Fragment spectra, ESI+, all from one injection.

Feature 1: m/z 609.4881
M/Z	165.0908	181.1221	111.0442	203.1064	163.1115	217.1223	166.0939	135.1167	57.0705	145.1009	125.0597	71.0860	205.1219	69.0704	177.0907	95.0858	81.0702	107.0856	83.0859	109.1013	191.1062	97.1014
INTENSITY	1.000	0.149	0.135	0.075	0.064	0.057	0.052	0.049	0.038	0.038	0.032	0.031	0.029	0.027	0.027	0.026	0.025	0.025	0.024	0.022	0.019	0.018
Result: By mass alone: 111.0442 C6H7O2+. Retention 609 s.

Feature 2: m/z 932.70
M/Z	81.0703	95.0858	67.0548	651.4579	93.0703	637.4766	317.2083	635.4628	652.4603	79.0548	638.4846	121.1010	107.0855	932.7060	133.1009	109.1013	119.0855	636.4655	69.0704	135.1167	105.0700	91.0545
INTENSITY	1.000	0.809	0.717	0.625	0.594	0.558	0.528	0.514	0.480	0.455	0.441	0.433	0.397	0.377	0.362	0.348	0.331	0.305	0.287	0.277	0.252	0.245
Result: Tentative composition C57H96NaO8+. Retention 609 s.

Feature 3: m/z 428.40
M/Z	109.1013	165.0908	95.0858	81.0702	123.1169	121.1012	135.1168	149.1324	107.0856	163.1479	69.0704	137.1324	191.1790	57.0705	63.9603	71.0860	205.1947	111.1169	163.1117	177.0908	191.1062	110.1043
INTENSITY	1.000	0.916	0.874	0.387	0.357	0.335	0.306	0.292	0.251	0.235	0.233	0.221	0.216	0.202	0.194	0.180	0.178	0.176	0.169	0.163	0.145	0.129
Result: By mass alone: 163.1479 C12H19+, 163.1117 C11H15O+, 149.1324 C11H17+, 137.1324 C10H17+, 123.1169 C9H15+, 111.1169 C8H15+, 109.1013 C8H13+, 107.0856 C8H11+, 95.0858 C7H11+, 81.0702 C6H9+, 71.0860 C5H11+, 69.0704 C5H9+, 57.0705 C4H9+. Retention 613 s.

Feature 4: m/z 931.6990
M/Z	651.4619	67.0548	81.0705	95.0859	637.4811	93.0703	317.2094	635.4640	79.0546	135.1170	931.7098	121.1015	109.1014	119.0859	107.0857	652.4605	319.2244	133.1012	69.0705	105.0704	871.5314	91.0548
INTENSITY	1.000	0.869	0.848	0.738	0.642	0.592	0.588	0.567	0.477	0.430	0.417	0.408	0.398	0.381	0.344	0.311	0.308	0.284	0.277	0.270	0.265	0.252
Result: By mass alone: 119.0859 C9H11+, 109.1014 C8H13+, 107.0857 C8H11+, 105.0704 C8H9+, 95.0859 C7H11+, 93.0703 C7H9+, 91.0548 C7H7+, 81.0705 C6H9+, 79.0546 C6H7+, 69.0705 C5H9+, 67.0548 C5H7+. Retention 608 s.

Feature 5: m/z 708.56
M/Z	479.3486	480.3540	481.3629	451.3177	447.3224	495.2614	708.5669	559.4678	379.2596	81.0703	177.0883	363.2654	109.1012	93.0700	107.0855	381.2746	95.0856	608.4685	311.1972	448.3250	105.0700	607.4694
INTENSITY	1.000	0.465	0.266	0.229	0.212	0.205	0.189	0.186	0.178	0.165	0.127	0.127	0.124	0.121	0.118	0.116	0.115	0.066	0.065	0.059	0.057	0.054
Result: Tentatively Iristectorene B, CCCCCCCCCCCCCC(=O)OCCCC1C(=C(C)C=O)CCC(C)(O)C1(C)CCC=C(C)C(O)CC=C(C)CCC=C(C)C or a related isomer (C44H76O5, [M+Na]+). Likely class: Prenol lipids. What was isolated is the M+1 isotope of that ion. Retention 613 s.

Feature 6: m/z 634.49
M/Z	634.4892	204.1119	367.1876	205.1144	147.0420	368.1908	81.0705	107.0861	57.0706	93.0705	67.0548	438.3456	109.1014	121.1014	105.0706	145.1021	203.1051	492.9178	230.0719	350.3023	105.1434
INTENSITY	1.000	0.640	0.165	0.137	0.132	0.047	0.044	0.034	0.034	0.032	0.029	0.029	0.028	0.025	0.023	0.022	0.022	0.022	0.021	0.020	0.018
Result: Tentative composition C40H66NaO4+. What was isolated is the M+1 isotope of that ion. Retention 607 s.

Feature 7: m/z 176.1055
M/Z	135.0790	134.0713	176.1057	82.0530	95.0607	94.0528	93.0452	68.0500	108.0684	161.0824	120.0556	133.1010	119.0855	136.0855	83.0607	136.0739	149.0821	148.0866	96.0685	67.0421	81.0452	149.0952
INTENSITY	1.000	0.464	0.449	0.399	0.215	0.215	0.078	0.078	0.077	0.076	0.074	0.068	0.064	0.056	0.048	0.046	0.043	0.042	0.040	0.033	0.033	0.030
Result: By mass alone: 161.0824 C8H9N4+, 134.0713 C7H8N3+, 120.0556 C6H6N3+, 119.0855 C9H11+, 68.0500 C4H6N+. Retention 607 s.

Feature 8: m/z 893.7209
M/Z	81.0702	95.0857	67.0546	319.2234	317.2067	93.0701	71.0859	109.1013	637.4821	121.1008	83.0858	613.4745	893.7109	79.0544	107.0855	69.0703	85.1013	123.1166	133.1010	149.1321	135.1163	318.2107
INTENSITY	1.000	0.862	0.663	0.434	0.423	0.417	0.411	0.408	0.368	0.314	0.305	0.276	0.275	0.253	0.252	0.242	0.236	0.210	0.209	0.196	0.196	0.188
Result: By mass alone: 149.1321 C11H17+, 123.1166 C9H15+, 109.1013 C8H13+, 107.0855 C8H11+, 95.0857 C7H11+, 93.0701 C7H9+, 85.1013 C6H13+, 83.0858 C6H11+, 81.0702 C6H9+, 79.0544 C6H7+, 71.0859 C5H11+, 69.0703 C5H9+, 67.0546 C5H7+. Retention 613 s.

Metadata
Source: Euphorbiaceae
Acquired on: Q-Exactive Plus
Preparation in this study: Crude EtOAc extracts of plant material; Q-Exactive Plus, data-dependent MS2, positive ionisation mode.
Method: Q-Exactive Plus, ddMS2, positive mode
Setting: New Caledonia
Extract: ethyl acetate
Material: plant crude extract
Study: New Caledonian Euphorbiaceae part1
MassIVE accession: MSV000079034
